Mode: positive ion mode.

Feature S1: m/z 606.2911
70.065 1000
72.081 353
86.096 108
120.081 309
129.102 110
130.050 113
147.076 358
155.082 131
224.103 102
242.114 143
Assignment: Tentative composition C32H40N5O7+. Retention 95 s.
Assigned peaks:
- 242.114 = C10H16N3O4+
- 224.103 = C10H14N3O3+
- 147.076 = C5H11N2O3+
- 130.050 = C5H8NO3+
- 129.102 = C6H13N2O+
- 120.081 = C8H10N+
- 86.096 = C5H12N+
- 72.081 = C4H10N+
- 70.065 = C4H8N+

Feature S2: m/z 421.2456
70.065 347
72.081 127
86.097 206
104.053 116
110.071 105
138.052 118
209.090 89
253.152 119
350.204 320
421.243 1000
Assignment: By mass alone: 86.097 C5H12N+, 72.081 C4H10N+, 70.065 C4H8N+. Often a marker: 86.097 (leucine or isoleucine immonium), 70.065 (proline immonium); isomers are possible. Retention 95 s.

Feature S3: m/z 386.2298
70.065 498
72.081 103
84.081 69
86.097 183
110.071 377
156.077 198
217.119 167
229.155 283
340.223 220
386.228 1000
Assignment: Ion C18H32N3O6+, likely [M+H]+ of C18H31N3O6; structure open. Retention 95 s.
Assigned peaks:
- 386.228 = C18H32N3O6+ (precursor)
- 340.223 = C17H30N3O4+ (CH2O2 lost)
- 229.155 = C11H21N2O3+
- 217.119 = C9H17N2O4+
- 156.077 = C6H10N3O2+
- 110.071 = C5H8N3+
- 86.097 = C5H12N+
- 84.081 = C5H10N+
- 72.081 = C4H10N+
- 70.065 = C4H8N+

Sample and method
Sample origin: Mus musculus
Mass spectrometer: Q Exactive
Run details: strain: C57BL/6N; method: C18 UHPLC, Q Exactive, positive mode; material: feces
Title: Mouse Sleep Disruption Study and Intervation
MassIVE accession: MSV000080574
